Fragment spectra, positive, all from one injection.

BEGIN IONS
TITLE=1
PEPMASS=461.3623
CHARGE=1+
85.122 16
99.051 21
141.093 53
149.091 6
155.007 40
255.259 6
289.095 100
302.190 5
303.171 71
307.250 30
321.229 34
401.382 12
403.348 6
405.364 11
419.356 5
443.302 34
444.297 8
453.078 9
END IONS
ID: Best ion formula, uncertain: C29H49O4+. This scan alone may not settle the call. Much of the strong signal is not assigned to this ion. RT = 86.0 min

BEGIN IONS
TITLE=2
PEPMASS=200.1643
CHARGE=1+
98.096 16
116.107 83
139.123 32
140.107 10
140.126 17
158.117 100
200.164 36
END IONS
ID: Ion C11H22NO2+, likely [M+H]+ of C11H21NO2; structure open. RT = 86.1 min.
Assigned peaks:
98.096 C6H12N+
116.107 C6H14NO+ loss of C5H8O
140.107 C8H14NO+ loss of C3H8O
158.117 C8H16NO2+ loss of C3H6
200.164 C11H22NO2+ precursor

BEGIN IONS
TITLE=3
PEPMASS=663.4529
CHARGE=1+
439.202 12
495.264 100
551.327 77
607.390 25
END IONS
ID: [M+H]+ of C42H63O4P; probably Tris(2,4-di-tert-butylphenyl)phosphate, CC(C)(C)c1ccc(OP(=O)(Oc2ccc(C(C)(C)C)cc2C(C)(C)C)Oc2ccc(C(C)(C)C)cc2C(C)(C)C)c(C(C)(C)C)c1 or a near isomer. Likely class: Organic phosphoric acids and derivatives. RT = 86.1 min.
Assigned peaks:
439.202 C26H32O4P+
495.264 C30H40O4P+
551.327 C34H48O4P+
607.390 C38H56O4P+ loss of C4H8
Possible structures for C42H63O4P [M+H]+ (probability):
Tris(2,4-di-tert-butylphenyl)phosphate, CC(C)(C)c1ccc(OP(=O)(Oc2ccc(C(C)(C)C)cc2C(C)(C)C)Oc2ccc(C(C)(C)C)cc2C(C)(C)C)c(C(C)(C)C)c1, p=0.49
tris(3,5-ditert-butylphenyl) phosphate, CC(C)(C)c1cc(OP(=O)(Oc2cc(C(C)(C)C)cc(C(C)(C)C)c2)Oc2cc(C(C)(C)C)cc(C(C)(C)C)c2)cc(C(C)(C)C)c1, p=0.04
something else, p=0.47

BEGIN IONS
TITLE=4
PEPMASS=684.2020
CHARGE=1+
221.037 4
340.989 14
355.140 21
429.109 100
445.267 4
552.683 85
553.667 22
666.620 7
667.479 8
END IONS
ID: Reads as siloxane background ion. This scan alone may not settle the call. RT = 86.2 min

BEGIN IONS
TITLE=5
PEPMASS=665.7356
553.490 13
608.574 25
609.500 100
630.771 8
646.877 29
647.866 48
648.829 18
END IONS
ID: Reads as inorganic or metal-containing ion. This scan alone may not settle the call. RT = 86.2 min

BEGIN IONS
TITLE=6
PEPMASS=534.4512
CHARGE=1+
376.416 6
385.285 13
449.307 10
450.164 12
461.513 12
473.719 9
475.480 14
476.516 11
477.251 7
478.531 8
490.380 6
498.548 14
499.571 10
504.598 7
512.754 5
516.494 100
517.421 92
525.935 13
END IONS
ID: Best ion formula, uncertain: C33H60NO4+. This scan alone may not settle the call. RT = 86.4 min

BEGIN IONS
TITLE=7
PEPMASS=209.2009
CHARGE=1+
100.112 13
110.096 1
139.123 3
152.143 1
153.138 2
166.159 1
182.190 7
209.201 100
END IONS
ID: Ion C13H25N2+, likely [M+H]+ of C13H24N2; structure open. RT = 86.4 min.
Assigned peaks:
100.112 C6H14N+
110.096 C7H12N+ loss of C6H13N
139.123 C8H15N2+ loss of C5H10
152.143 C10H18N+ loss of C3H7N
153.138 C9H17N2+ loss of C4H8
166.159 C11H20N+ loss of C2H5N
182.190 C12H24N+ loss of HCN
209.201 C13H25N2+ precursor

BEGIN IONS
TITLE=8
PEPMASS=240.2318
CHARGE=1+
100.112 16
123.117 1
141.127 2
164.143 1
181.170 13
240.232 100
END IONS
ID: Best ion formula, uncertain: C15H30NO+. RT = 86.5 min.
Assigned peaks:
100.112 C6H14N+
123.117 C9H15+
141.127 C9H17O+ loss of C6H13N
240.232 C15H30NO+ precursor

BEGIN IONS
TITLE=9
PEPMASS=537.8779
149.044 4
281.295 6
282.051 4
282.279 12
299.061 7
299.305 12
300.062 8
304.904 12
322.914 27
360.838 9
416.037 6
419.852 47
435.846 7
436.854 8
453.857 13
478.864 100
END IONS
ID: Reads as inorganic or metal-containing ion. RT = 86.5 min

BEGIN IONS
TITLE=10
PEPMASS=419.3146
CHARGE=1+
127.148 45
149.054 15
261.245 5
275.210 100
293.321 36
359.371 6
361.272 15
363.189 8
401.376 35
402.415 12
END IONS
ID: Best ion formula, uncertain: C26H43O4+. This scan alone may not settle the call. Much of the strong signal is not assigned to this ion. RT = 86.6 min

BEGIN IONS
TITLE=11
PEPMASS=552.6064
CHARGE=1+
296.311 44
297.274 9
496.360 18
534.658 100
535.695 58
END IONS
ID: Best ion formula, uncertain: C37H78NO+. This scan alone may not settle the call. RT = 86.7 min

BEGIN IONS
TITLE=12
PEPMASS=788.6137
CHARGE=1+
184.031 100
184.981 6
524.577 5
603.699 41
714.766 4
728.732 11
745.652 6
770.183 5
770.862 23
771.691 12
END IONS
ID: A weak lead: PC 36:1, C44H86NO8P, [M+H]+. RT = 86.7 min.
Assigned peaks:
524.577 C35H74NO+

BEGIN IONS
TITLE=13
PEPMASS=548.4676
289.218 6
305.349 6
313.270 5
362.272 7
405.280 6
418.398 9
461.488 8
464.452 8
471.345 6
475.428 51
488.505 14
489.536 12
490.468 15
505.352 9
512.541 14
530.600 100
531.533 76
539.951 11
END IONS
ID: Best ion formula, uncertain: C34H62NO4+. This scan alone may not settle the call. RT = 86.8 min

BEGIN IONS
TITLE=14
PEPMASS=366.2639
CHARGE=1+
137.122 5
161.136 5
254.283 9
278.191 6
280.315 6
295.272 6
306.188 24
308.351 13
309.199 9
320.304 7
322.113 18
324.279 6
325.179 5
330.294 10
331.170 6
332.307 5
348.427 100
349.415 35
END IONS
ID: Best ion formula, uncertain: C21H36NO4+. This scan alone may not settle the call. Much of the strong signal is not assigned to this ion. RT = 87.0 min

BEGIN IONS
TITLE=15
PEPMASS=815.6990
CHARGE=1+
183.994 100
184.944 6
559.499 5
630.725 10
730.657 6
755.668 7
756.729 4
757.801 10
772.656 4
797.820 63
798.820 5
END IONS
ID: Best ion formula, uncertain: C47H96N2O6P+. This scan alone may not settle the call. RT = 87.0 min

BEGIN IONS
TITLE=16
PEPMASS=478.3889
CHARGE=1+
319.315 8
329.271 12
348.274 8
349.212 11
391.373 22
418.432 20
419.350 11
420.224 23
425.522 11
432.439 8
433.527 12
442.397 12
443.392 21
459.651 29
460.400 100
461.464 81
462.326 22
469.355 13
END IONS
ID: Best ion formula, uncertain: C29H52NO4+. This scan alone may not settle the call. RT = 87.1 min

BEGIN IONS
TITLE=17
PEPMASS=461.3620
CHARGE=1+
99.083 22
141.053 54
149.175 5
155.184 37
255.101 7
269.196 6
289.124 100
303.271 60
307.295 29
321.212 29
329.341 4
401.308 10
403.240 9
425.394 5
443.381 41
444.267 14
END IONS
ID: Ion formula C29H49O4+; adduct and structure open. This scan alone may not settle the call. Much of the strong signal is not assigned to this ion. RT = 87.1 min

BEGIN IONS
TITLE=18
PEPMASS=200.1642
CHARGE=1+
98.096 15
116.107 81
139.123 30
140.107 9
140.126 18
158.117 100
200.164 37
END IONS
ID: Ion C11H22NO2+, likely [M+H]+ of C11H21NO2; structure open. RT = 87.2 min.
Assigned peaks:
98.096 C6H12N+
116.107 C6H14NO+ loss of C5H8O
140.107 C8H14NO+ loss of C3H8O
158.117 C8H16NO2+ loss of C3H6
200.164 C11H22NO2+ precursor

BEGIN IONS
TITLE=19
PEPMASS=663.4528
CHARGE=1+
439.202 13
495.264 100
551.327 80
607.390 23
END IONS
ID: [M+H]+ of C42H63O4P; probably Tris(2,4-di-tert-butylphenyl)phosphate, CC(C)(C)c1ccc(OP(=O)(Oc2ccc(C(C)(C)C)cc2C(C)(C)C)Oc2ccc(C(C)(C)C)cc2C(C)(C)C)c(C(C)(C)C)c1 or a near isomer. Likely class: Organic phosphoric acids and derivatives. RT = 87.2 min.
Assigned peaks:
439.202 C26H32O4P+
495.264 C30H40O4P+
551.327 C34H48O4P+
607.390 C38H56O4P+ loss of C4H8
Possible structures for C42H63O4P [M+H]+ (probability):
Tris(2,4-di-tert-butylphenyl)phosphate, CC(C)(C)c1ccc(OP(=O)(Oc2ccc(C(C)(C)C)cc2C(C)(C)C)Oc2ccc(C(C)(C)C)cc2C(C)(C)C)c(C(C)(C)C)c1, p=0.49
tris(3,5-ditert-butylphenyl) phosphate, CC(C)(C)c1cc(OP(=O)(Oc2cc(C(C)(C)C)cc(C(C)(C)C)c2)Oc2cc(C(C)(C)C)cc(C(C)(C)C)c2)cc(C(C)(C)C)c1, p=0.04
something else, p=0.47

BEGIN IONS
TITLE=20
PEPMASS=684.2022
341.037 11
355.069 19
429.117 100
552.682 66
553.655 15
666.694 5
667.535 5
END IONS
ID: Reads as siloxane background ion. This scan alone may not settle the call. RT = 87.3 min

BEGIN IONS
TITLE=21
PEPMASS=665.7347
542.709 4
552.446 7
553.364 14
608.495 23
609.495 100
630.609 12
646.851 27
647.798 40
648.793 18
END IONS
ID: Reads as inorganic or metal-containing ion. This scan alone may not settle the call. RT = 87.3 min

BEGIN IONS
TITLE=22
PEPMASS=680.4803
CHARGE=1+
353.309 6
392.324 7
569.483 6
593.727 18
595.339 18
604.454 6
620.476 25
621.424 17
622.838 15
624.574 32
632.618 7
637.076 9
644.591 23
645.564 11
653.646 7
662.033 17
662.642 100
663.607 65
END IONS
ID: Ion formula C42H67NO4P+; adduct and structure open. Another ion of the same compound would help confirm this. RT = 87.4 min

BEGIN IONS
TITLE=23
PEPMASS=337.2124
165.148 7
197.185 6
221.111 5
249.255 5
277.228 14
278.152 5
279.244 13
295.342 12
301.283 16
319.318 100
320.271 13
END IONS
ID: Best ion formula, uncertain: C18H29N2O4+. This scan alone may not settle the call. Much of the strong signal is not assigned to this ion. RT = 87.4 min

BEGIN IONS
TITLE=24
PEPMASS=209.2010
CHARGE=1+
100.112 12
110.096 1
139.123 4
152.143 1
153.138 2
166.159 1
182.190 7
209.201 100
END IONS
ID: Ion C13H25N2+, likely [M+H]+ of C13H24N2; structure open. RT = 87.6 min.
Assigned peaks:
100.112 C6H14N+
110.096 C7H12N+ loss of C6H13N
139.123 C8H15N2+ loss of C5H10
152.143 C10H18N+ loss of C3H7N
153.138 C9H17N2+ loss of C4H8
166.159 C11H20N+ loss of C2H5N
182.190 C12H24N+ loss of HCN
209.201 C13H25N2+ precursor

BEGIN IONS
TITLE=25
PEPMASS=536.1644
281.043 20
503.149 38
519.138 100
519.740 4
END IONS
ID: Reads as siloxane background ion. This scan alone may not settle the call. RT = 87.6 min

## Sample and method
Organism: Homo sapiens
Instrument: LTQ Orbitrap Velos
This injection: method: lipidomics LC-MS/MS, HSST3 column, positive mode; time: 24 h; material: primary lung fibroblasts; treatment: mock infection (control)
Dataset: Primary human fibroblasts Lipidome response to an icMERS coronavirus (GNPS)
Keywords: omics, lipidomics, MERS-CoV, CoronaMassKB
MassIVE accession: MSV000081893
